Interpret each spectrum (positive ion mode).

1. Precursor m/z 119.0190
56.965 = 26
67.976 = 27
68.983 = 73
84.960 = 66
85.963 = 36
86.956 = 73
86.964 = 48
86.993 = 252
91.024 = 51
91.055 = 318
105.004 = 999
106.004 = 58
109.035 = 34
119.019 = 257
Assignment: Probably not a sample metabolite as such: magnesium adduct ion, MgC2H7O4+. Confidence 0.97. RT = 24.2 min

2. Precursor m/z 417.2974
57.070 = 11
71.086 = 11
89.060 = 18
151.096 = 9
184.073 = 13
385.271 = 439 C23H38NaO3+ (loss of CH4O)
386.275 = 53
387.287 = 31 C23H40NaO3+ (loss of CH2O)
388.288 = 10
417.297 = 999 C24H42NaO4+ precursor
Assignment: Ion C24H42NaO4+, likely [M+Na]+ of C24H42O4; structure open. Confidence 0.86. RT = 24.2 min

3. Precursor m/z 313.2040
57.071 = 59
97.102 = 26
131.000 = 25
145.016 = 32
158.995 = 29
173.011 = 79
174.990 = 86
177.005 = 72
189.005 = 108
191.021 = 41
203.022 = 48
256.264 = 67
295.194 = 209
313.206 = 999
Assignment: Neutral losses: H2O to 295.194. Fragments with one fitting formula: 97.102 C7H13+. RT = 24.2 min

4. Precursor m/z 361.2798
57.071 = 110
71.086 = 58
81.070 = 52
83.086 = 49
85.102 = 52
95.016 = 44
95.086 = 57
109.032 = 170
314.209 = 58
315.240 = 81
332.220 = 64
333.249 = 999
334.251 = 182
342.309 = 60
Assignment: Neutral losses: C2H4 to 333.249. Fragments with one fitting formula: 95.086 C7H11+, 85.102 C6H13+, 81.070 C6H9+, 71.086 C5H11+, 57.071 C4H9+. RT = 24.2 min

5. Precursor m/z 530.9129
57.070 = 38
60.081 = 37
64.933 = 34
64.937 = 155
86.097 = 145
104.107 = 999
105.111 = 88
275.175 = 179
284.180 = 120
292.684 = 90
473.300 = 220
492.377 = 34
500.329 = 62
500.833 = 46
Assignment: Fragments with one fitting formula: 104.107 C5H14NO+, 86.097 C5H12N+. Possible markers: 104.107 (choline). RT = 24.3 min

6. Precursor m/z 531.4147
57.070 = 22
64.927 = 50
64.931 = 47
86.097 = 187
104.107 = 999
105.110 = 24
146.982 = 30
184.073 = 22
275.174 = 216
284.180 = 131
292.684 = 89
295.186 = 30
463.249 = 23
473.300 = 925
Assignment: Fragments with one fitting formula: 104.107 C5H14NO+, 86.097 C5H12N+. Possible markers: 104.107 (choline). RT = 24.3 min

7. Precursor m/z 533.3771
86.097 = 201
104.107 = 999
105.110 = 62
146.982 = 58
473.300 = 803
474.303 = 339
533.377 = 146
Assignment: Probably LPC O-18:0, C26H56NO6P, as [M+Na]+. What was isolated is the M+1 isotope of that ion. Confidence 0.78. RT = 24.3 min

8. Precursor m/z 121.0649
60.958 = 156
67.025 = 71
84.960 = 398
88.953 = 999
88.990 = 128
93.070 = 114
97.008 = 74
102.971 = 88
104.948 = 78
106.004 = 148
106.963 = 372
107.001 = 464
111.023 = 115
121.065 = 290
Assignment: Ion formula probably C8H9O+. This spectrum alone may not be enough to confirm it. Some main peaks are unassigned, so the spectrum may be mixed. RT = 24.3 min

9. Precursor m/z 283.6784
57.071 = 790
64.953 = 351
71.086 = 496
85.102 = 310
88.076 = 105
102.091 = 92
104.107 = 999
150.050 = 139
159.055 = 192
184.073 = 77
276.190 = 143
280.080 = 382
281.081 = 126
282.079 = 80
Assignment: Fragments with one fitting formula: 71.086 C5H11+, 57.071 C4H9+. RT = 24.3 min

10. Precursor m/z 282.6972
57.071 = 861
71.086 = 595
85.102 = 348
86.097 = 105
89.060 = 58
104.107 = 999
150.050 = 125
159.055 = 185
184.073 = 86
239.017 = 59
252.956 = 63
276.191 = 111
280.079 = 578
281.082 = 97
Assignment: Fragments with one fitting formula: 71.086 C5H11+, 57.071 C4H9+. RT = 24.3 min

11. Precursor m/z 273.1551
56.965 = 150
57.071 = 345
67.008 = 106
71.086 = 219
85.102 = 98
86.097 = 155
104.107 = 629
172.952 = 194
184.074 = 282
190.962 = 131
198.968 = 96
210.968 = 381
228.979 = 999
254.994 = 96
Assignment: Fragments with one fitting formula: 104.107 C5H14NO+, 86.097 C5H12N+, 71.086 C5H11+, 57.071 C4H9+. Possible markers: 104.107 (choline). RT = 24.3 min

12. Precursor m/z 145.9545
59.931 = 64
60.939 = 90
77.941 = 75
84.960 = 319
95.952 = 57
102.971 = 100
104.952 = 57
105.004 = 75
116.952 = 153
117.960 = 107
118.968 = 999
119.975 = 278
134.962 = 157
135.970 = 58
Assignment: Reads as inorganic or metal-containing ion. Confidence 0.80. RT = 24.3 min

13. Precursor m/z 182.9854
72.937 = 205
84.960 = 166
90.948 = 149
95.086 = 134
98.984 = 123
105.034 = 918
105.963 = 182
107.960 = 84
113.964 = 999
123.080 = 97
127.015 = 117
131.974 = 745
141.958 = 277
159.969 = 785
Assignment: Reads as inorganic or metal-containing ion. Confidence 0.80. RT = 24.3 min

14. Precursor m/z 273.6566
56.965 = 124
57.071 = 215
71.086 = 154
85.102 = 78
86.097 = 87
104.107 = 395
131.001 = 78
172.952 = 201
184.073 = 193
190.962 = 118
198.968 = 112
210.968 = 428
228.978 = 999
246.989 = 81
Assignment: Fragments with one fitting formula: 71.086 C5H11+, 57.071 C4H9+. RT = 24.4 min

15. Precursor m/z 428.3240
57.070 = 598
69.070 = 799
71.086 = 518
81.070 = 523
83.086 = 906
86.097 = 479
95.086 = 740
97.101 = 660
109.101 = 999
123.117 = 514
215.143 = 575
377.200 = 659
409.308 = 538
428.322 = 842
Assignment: Fragments with one fitting formula: 123.117 C9H15+, 109.101 C8H13+, 97.101 C7H13+, 95.086 C7H11+, 86.097 C5H12N+, 83.086 C6H11+, 81.070 C6H9+, 71.086 C5H11+, 69.070 C5H9+, 57.070 C4H9+. RT = 24.4 min

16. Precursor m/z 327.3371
57.071 = 193 C4H9+
62.061 = 147 C2H8NO+
69.070 = 154 C5H9+
81.070 = 154 C6H9+
83.086 = 261 C6H11+
95.086 = 142 C7H11+
97.102 = 251 C7H13+
135.117 = 146 C10H15+ (loss of C10H28N2O)
275.274 = 210
293.284 = 259
295.194 = 170
310.310 = 999 C20H40NO+ (loss of NH3)
311.316 = 165
313.205 = 821
Assignment: Ion formula probably C20H43N2O+. Confidence 0.59. RT = 24.4 min

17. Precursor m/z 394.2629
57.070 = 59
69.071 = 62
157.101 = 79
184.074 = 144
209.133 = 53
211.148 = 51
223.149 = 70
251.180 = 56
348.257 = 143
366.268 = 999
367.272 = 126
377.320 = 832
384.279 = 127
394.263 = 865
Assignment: Neutral losses: CO to 366.268. Fragments with one fitting formula: 157.101 C12H13+, 69.071 C5H9+, 57.070 C4H9+. RT = 24.4 min

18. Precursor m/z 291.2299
57.070 = 80 C4H9+
69.070 = 81 C5H9+
71.086 = 78 C5H11+
81.070 = 102 C6H9+
95.086 = 96 C7H11+ (loss of C10H21NaO2)
105.070 = 79 C8H9+ (loss of C9H23NaO2)
109.101 = 113 C8H13+ (loss of C9H19NaO2)
121.102 = 99 C9H13+ (loss of C8H19NaO2)
135.117 = 122 C10H15+ (loss of C7H17NaO2)
163.148 = 105 C12H19+ (loss of C5H13NaO2)
175.149 = 140
208.883 = 88
241.194 = 104
291.231 = 999 C17H32NaO2+ precursor
Assignment: The ion is C17H32NaO2+. Class: Fatty Acyls. Another ion of the same compound would help confirm this. Confidence 0.91. RT = 24.4 min

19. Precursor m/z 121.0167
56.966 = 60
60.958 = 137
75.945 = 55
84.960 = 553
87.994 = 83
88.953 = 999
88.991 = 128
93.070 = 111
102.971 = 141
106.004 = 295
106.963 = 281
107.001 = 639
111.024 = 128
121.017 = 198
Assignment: Neutral losses: CH4O to 88.991. RT = 24.4 min

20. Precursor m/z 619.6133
57.071 = 70 C4H9+
69.070 = 81 C5H9+
81.070 = 85 C6H9+
83.086 = 131 C6H11+
95.086 = 102 C7H11+
97.101 = 130 C7H13+
109.101 = 80 C8H13+
111.117 = 80 C8H15+
135.117 = 83 C10H15+
149.133 = 64 C11H17+
275.273 = 161 C20H35+
293.284 = 222 C20H37O+
310.310 = 999 C20H40NO+
311.314 = 87
Assignment: Ion formula probably C40H79N2O2+. Class: Fatty Acyls. Confidence 0.80. RT = 24.4 min

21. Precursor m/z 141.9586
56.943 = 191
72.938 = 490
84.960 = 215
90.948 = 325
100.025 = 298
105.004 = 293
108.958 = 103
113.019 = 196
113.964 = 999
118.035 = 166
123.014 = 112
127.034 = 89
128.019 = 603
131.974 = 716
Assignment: Probably not a sample metabolite as such: iron adduct ion, FeC3H4NO2+. Confidence 0.93. RT = 24.4 min

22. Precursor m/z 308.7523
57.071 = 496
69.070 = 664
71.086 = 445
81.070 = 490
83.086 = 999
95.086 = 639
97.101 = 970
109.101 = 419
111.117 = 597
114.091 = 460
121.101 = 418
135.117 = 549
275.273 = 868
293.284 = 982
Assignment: Fragments with one fitting formula: 97.101 C7H13+, 95.086 C7H11+, 83.086 C6H11+, 81.070 C6H9+, 71.086 C5H11+, 69.070 C5H9+, 57.071 C4H9+. RT = 24.4 min

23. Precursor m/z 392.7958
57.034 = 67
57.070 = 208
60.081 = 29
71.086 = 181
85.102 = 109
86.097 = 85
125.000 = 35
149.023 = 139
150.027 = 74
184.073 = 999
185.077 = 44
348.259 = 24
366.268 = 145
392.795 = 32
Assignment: Fragments with one fitting formula: 86.097 C5H12N+, 85.102 C6H13+, 71.086 C5H11+, 57.070 C4H9+, 57.034 C3H5O+. RT = 24.4 min

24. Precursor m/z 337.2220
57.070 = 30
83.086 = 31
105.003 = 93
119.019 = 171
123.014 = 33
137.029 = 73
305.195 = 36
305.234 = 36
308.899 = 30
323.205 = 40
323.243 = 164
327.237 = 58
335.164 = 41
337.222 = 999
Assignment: Fragments with one fitting formula: 83.086 C6H11+, 57.070 C4H9+. RT = 24.4 min

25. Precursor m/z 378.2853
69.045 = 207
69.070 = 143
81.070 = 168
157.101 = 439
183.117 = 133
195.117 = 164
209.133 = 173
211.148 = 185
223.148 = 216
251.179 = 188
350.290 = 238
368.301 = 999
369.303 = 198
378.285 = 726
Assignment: Ion formula probably C19H40NO6+. This spectrum alone may not be enough to confirm it. RT = 24.5 min

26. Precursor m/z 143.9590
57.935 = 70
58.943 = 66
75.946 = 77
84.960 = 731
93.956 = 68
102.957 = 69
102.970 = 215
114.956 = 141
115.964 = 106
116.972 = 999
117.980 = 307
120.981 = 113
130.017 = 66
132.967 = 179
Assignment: Reads as inorganic or metal-containing ion. Confidence 0.80. RT = 24.5 min

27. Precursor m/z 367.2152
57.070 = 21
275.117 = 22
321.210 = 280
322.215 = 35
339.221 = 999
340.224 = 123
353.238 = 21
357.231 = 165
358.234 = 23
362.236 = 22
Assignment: Neutral losses: CO to 339.221, CH2O2 to 321.210. Candidate ion formulas, none certain: C17H35O6S+, score 0.30. RT = 24.5 min

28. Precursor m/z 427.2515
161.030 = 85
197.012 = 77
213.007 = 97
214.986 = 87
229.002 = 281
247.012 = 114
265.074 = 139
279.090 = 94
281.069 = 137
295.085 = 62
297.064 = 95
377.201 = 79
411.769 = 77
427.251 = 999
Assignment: Unknown. RT = 24.5 min

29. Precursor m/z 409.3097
57.071 = 231 C4H9+
69.070 = 999 C5H9+
83.086 = 308 C6H11+
109.101 = 112 C8H13+
123.117 = 91 C9H15+
125.133 = 130 C9H17+
133.101 = 186 C10H13+
137.060 = 93 C8H9O2+
189.091 = 479 C12H13O2+
283.169 = 142 C19H23O2+ (loss of C9H18)
285.185 = 497 C19H25O2+ (loss of C9H16)
339.232 = 167 C23H31O2+ (loss of C5H10)
382.241 = 120
409.310 = 907 C28H41O2+ precursor
Assignment: Ion C28H41O2+, likely [M+H]+ of C28H40O2; structure open. Class: Steroids and steroid derivatives. Confidence 0.82. RT = 24.5 min.
Candidates for C28H40O2 [M+H]+, with the chance of each: ganodesterone, CC(C)C(C)C=CC(C)C1CCC2C3=CC(=O)C4=CC(=O)CCC4(C)C3CCC21C (14%); CC(C)C(C)C=CC(C)C1CCC2C3=C(CCC21C)C1(C)CCC(=O)CC1=CC3=O (in silico) (10%); other (76%)

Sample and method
Source: Pavona decussata
Acquired on: ThermoTM Q-ExactiveTM mass spectrometer
Preparation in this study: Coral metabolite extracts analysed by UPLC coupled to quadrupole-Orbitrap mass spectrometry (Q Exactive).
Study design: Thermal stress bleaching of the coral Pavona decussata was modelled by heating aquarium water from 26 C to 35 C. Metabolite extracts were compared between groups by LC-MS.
Material: coral
Study: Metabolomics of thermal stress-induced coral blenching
